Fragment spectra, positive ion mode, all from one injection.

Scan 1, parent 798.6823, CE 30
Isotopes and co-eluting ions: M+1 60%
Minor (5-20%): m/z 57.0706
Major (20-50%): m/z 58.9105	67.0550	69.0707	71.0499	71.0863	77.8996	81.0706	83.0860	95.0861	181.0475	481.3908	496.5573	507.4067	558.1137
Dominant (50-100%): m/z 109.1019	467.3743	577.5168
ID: No formula scored well. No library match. Retention time: 2366 s.

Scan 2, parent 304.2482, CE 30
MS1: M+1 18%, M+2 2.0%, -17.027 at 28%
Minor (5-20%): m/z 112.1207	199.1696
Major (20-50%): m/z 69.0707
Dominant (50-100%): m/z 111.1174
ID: Likely 2,2,4-Trimethyl-1,3-pentadienol diisobutyrate, CC(C)C(=O)OCC(C)(C)C(OC(=O)C(C)C)C(C)C (C16H30O4, [M+NH4]+). Likely class: Carboxylic acids and derivatives. Confidence 0.87. Retention time: 2367 s.
Candidates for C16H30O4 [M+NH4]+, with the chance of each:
  2,2,4-Trimethyl-1,3-pentadienol diisobutyrate, CC(C)C(=O)OCC(C)(C)C(OC(=O)C(C)C)C(C)C 0.87
  (3-butanoyloxy-2,2,4-trimethylpentyl) butanoate, CCCC(=O)OCC(C)(C)C(OC(=O)CCC)C(C)C 0.04
  other 0.09
Peaks:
  69.0707 C5H9+
  111.1174 C8H15+
  199.1696 C12H23O2+

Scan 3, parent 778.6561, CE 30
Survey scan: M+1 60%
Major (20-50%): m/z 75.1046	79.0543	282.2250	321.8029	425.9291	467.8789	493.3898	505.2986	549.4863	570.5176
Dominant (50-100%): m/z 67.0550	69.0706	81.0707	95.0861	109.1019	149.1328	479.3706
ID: Ion formula C47H88NO7+; adduct and structure open. Likely class: Glycerolipids. A better scan would help confirm this. Confidence 0.97. Retention time: 2368 s.
Peaks:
  67.0550 C5H7+
  69.0706 C5H9+
  79.0543 C6H7+
  81.0707 C6H9+
  95.0861 C7H11+
  109.1019 C8H13+
  149.1328 C11H17+
  493.3898 C30H53O5+

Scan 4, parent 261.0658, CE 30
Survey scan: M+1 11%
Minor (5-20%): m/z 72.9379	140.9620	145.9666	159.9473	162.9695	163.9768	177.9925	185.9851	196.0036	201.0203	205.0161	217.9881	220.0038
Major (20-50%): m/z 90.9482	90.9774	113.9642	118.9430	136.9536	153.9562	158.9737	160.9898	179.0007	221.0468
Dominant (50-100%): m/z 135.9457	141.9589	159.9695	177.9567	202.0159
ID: Probably not a sample metabolite as such: iron adduct ion, FeC9H19NO4+. Confidence 0.83. Retention time: 2371 s.

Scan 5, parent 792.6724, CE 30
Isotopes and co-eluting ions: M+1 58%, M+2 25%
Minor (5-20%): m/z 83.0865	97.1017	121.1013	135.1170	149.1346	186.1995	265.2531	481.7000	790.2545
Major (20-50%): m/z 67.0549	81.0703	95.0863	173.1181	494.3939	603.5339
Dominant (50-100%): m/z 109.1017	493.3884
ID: Best ion formula, uncertain: C48H90NO7+. Retention time: 2371 s.
Peaks:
  67.0549 C5H7+
  81.0703 C6H9+
  83.0865 C6H11+
  95.0863 C7H11+
  97.1017 C7H13+
  109.1017 C8H13+
  121.1013 C9H13+
  135.1170 C10H15+
  173.1181 C9H17O3+
  265.2531 C18H33O+

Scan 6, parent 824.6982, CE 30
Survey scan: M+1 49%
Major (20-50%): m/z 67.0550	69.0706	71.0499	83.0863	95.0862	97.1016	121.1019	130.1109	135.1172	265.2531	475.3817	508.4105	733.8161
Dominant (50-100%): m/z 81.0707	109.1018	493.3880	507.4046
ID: Ion formula C49H94NO8+; adduct and structure open. Likely class: Glycerolipids. Confidence 0.92. Retention time: 2373 s.
Peaks:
  67.0550 C5H7+
  69.0706 C5H9+
  71.0499 C4H7O+
  81.0707 C6H9+
  83.0863 C6H11+
  95.0862 C7H11+
  97.1016 C7H13+
  109.1018 C8H13+
  121.1019 C9H13+
  135.1172 C10H15+
  265.2531 C18H33O+
  507.4046 C31H55O5+

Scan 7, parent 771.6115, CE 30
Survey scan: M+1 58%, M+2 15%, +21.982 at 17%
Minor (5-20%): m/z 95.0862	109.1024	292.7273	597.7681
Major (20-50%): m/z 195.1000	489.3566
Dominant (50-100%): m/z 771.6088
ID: Best ion formula, uncertain: C46H84NaO7+. Retention time: 2375 s.
Peaks:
  95.0862 C7H11+
  109.1024 C8H13+
  195.1000 C9H16NaO3+
  489.3566 C28H50NaO5+
  771.6088 C46H84NaO7+ precursor

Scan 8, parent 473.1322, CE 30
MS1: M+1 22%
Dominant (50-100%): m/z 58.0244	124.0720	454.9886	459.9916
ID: Best ion formula, uncertain: C21H26KN2O8+. Another ion of the same compound would help confirm this. Some main peaks are unassigned, so the spectrum may be mixed. Retention time: 2376 s.

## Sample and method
Source given for the study: Reticulitermes speratus
Mass spectrometer: Q Exactive
This injection: tissue: Secondary queen midgut content; isolate: SQMC_MT552; organism: Reticulitermes speratus; sex: female
Accession: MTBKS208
